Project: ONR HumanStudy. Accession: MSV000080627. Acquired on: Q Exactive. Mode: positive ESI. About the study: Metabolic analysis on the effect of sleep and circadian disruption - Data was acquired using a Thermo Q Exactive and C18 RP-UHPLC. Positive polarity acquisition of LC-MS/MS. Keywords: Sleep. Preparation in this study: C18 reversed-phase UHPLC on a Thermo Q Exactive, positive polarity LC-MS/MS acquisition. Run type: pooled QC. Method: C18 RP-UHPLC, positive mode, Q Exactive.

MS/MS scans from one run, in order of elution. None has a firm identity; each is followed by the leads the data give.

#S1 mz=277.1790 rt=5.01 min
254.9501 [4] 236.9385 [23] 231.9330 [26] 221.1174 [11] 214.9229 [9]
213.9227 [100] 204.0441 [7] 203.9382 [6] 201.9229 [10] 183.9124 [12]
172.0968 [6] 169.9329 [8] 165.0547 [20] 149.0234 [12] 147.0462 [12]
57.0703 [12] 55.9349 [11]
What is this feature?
The ion is C17H25O3+. A better scan would help confirm this. Much of the strong signal is not assigned to this ion.

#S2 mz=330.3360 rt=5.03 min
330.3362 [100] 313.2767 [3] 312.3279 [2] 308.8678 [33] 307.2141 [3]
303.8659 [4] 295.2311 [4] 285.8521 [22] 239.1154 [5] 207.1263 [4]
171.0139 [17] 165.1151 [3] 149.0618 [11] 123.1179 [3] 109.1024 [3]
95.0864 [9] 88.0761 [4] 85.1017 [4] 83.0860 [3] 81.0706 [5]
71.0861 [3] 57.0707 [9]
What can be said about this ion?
The ion is C20H44NO2+.

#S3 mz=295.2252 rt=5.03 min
277.2154 [74](C18H29O2+ (H2O lost)) 256.2670 [32] 255.9485 [23] 254.9486 [100] 254.2879 [27]
244.9682 [26] 232.9299 [20] 226.9546 [73] 172.0986 [24] 149.1344 [32]
135.1174 [18](C10H15+) 121.1023 [13](C9H13+) 109.1023 [25](C8H13+) 97.1020 [37](C7H13+) 95.0865 [33](C7H11+)
90.9774 [32] 87.0447 [12](C4H7O2+) 83.0864 [36](C6H11+) 81.0707 [36](C6H9+) 71.0860 [23](C5H11+)
69.0702 [50](C5H9+) 57.0703 [48](C4H9+)
What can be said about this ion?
Ion formula probably C18H31O3+.

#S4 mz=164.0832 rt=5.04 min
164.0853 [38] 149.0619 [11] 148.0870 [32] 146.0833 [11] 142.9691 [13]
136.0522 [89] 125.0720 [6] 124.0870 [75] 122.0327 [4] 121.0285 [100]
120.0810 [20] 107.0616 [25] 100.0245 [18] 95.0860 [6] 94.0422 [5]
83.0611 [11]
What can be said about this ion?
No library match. Formula: undetermined. Mass differences fit C2H4 to 136.0522.

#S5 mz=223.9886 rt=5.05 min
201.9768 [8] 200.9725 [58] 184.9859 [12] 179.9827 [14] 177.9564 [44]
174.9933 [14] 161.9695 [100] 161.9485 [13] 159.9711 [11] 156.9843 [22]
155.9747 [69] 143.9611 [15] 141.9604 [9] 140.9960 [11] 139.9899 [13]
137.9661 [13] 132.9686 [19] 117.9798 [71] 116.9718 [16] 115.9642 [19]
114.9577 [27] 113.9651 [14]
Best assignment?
Likely inorganic or metal-containing ion.

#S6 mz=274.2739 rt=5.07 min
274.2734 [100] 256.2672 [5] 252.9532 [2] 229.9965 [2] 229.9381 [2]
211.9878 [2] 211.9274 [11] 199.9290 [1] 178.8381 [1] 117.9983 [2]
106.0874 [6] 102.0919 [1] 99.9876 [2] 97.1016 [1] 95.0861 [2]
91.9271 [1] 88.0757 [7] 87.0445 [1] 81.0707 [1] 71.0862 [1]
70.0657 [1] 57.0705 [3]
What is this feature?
The ion is C16H36NO2+.

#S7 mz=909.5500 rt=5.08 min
462.3556 [7] 341.3055 [6](C21H41O3+) 306.9843 [19] 305.9853 [34] 283.0177 [100]
228.0438 [5] 189.9137 [6] 184.0763 [27] 104.1079 [24] 91.0554 [5](C7H7+)
86.0969 [9] 57.0706 [6](C4H9+)
Annotation?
Likely formula C47H83O13P ([M+Na]+, ion C47H83NaO13P+). A better scan would help confirm this.

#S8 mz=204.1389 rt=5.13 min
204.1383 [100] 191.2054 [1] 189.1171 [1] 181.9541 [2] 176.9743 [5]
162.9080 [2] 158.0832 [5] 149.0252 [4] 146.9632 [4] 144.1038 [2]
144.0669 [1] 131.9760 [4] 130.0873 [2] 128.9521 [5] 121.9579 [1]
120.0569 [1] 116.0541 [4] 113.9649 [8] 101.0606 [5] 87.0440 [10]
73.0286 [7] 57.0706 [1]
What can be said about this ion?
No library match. Formula: undetermined.

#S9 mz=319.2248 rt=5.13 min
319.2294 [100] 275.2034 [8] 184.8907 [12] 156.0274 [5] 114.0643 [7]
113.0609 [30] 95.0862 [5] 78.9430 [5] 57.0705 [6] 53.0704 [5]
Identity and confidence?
Ion formula probably C20H31O3+.

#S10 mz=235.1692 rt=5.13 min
235.1690 [100](C15H23O2+ (precursor)) 213.9228 [4] 180.1103 [3] 179.1067 [23](C11H15O2+ (C4H8 lost)) 172.9774 [3]
123.0455 [1](C7H7O2+) 57.0703 [19](C4H9+)
Which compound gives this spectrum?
[M+H]+ of C15H22O2, probably 3,5-Ditert-butyl-4-hydroxybenzaldehyde, CC(C)(C)c1cc(C=O)cc(C(C)(C)C)c1O.
Ranked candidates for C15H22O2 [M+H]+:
  3,5-Ditert-butyl-4-hydroxybenzaldehyde, CC(C)(C)c1cc(C=O)cc(C(C)(C)C)c1O, p=86%
  3,5-Di-tert-butylsalicylaldehyde, CC(C)(C)c1cc(C=O)c(O)c(C(C)(C)C)c1, p=6%
  none of these, p=8%

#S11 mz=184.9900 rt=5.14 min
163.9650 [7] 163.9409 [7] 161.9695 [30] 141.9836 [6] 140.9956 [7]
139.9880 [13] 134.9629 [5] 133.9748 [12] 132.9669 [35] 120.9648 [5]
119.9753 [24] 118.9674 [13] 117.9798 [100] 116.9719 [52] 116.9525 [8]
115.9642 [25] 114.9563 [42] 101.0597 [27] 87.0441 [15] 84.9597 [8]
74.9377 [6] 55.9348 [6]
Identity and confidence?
Likely inorganic or metal-containing ion.

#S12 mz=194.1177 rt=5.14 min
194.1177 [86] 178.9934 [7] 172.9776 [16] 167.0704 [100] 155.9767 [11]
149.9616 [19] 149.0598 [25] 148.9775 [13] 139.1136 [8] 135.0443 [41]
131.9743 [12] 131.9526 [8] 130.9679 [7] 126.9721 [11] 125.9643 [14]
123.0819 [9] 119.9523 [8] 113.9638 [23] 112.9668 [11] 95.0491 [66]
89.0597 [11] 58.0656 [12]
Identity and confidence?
The ion is C11H16NO2+.

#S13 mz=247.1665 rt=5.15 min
193.1228 [16] 125.0907 [7] 124.0871 [100](C6H10N3+) 89.0596 [6] 57.0703 [5](C4H9+)
Which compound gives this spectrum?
Ion formula probably C12H19N6+. This spectrum alone may not be enough to confirm it.

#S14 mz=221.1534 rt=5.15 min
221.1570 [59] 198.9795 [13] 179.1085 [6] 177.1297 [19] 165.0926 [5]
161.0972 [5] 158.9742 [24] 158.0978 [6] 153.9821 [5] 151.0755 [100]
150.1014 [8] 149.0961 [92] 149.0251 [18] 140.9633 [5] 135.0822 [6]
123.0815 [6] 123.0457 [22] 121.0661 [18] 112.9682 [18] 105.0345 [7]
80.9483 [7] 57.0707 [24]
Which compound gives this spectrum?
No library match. Formula candidates: C14H21O2+ 0.70. Under C14H21O2+: main product ions: 161.0972 C11H13O+, 151.0755 C9H11O2+, 149.0961 C10H13O+, 123.0815 C8H11O+, 121.0661 C8H9O+, 105.0345 C7H5O+, 57.0707 C4H9+.

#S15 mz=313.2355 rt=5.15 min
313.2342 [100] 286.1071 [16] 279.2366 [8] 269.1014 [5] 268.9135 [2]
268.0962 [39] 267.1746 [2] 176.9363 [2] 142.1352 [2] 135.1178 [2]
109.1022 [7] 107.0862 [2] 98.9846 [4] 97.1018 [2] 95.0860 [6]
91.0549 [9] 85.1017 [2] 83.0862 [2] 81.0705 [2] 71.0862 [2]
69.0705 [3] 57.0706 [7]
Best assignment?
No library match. Formula: undetermined.

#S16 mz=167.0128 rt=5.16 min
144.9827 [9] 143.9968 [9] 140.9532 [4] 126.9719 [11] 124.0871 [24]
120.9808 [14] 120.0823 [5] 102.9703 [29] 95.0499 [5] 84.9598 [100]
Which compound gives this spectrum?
Likely inorganic or metal-containing ion.

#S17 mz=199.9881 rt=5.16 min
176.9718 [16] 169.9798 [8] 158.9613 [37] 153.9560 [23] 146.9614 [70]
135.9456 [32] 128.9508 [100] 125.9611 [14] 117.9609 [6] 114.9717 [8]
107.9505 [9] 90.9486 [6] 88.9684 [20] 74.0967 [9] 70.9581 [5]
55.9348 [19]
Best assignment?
Likely inorganic or metal-containing ion.

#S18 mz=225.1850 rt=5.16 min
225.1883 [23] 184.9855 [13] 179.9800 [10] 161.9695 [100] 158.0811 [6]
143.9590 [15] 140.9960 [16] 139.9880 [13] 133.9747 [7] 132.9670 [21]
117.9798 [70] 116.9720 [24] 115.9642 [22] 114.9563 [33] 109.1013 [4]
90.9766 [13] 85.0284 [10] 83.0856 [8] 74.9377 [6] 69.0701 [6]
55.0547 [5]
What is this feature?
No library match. Formula: undetermined.

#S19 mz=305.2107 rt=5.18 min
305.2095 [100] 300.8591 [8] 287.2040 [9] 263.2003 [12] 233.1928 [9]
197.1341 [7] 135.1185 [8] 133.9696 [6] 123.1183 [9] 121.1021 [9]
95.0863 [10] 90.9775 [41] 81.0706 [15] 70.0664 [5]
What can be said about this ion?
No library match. Formula: undetermined. Mass differences fit C2H2O to 263.2003.

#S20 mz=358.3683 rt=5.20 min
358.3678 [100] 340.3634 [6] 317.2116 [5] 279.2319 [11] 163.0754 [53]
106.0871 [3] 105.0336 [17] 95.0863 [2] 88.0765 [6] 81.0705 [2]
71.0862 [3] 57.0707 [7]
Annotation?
The ion is C22H48NO2+.

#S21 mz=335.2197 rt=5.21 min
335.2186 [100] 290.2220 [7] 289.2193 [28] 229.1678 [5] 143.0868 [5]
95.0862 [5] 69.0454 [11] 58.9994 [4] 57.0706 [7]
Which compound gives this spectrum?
Ion formula probably C20H31O4+. A better scan would help confirm this.

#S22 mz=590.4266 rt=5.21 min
335.2632 [4] 292.2392 [4] 291.2358 [21] 247.2075 [11](C17H27O+) 191.1098 [5]
184.0757 [15](C12H10NO+) 177.1152 [18] 165.0926 [13] 149.0970 [5](C10H13O+) 147.0815 [7](C10H11O+)
133.0859 [57] 131.0713 [4](C6H11O3+) 121.0663 [20] 89.0597 [100] 87.0447 [14](C4H7O2+)
85.1020 [21](C6H13+) 71.0857 [28](C5H11+) 57.0707 [14](C4H9+)
Identity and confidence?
Tentatively CCCCCCCCCc1ccc(OCCOCCOCCOCCOCCOCCOCCOCCO)cc1 or a related isomer (C31H56O9, [M+NH4]+). Class: Phenol ethers.
Ranked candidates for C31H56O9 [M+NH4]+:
  CCCCCCCCCc1ccc(OCCOCCOCCOCCOCCOCCOCCOCCO)cc1, p=42%
  CCCCCCC(C)(C)c1ccc(OCCOCCOCCOCCOCCOCCOCCOCCO)cc1, p=7%
  CCC(C)CCC(CC)c1ccc(OCCOCCOCCOCCOCCOCCOCCOCCO)cc1, p=3%
  none of these, p=48%
